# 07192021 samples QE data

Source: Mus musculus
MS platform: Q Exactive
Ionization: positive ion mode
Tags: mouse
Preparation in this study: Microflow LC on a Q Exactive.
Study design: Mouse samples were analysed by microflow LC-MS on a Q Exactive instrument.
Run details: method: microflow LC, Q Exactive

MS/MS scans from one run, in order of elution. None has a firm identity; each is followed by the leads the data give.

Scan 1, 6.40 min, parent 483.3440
76.0397	11	C2H6NO2+
158.0813	11	C7H12NO3+
159.1171	5	C12H15+
199.1475	4	C15H19+
209.1332	11	C16H17+
213.1628	5
223.1488	4
227.1439	11	C16H19O+
227.1790	4
295.2078	4
309.2584	5	C23H33+
319.2421	24	C24H31+
337.2535	47	C24H33O+
412.2853	100	C26H38NO3+ (H9NO3 lost)
425.7034	4
430.2973	47
448.3080	9
466.3168	9	C26H44NO6+ (NH3 lost)
What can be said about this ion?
[M+NH4]+ of C26H43NO6, probably glycocholic acid, CC(CCC(=O)NCC(=O)O)C1CCC2C3C(O)CC4CC(O)CCC4(C)C3CC(O)C12C. Class: Steroids and steroid derivatives. (p = 0.70).
Structure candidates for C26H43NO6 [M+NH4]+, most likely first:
- glycocholic acid, CC(CCC(=O)NCC(=O)O)C1CCC2C3C(O)CC4CC(O)CCC4(C)C3CC(O)C12C, p=0.70
- glycohyocholic acid, CC(CCC(=O)NCC(=O)O)C1CCC2C3C(O)C(O)C4CC(O)CCC4(C)C3CCC12C, p=0.05
- none of these, p=0.25

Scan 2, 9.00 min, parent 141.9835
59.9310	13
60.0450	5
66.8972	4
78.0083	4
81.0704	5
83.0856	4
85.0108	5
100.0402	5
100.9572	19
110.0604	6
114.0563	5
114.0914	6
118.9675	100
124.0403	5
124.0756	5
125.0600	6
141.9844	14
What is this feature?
Formula: undetermined. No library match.

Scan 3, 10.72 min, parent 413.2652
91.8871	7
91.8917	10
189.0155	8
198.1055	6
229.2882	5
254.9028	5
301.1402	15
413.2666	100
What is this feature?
Composition C24H38NaO4+; not identified further. This scan alone may not settle the call.

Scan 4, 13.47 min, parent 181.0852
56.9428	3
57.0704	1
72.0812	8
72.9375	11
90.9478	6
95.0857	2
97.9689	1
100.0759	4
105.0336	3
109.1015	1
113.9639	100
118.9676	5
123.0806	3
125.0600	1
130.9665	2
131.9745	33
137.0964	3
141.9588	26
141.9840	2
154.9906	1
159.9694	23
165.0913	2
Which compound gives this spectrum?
Likely inorganic or metal-containing ion. (p = 0.80)
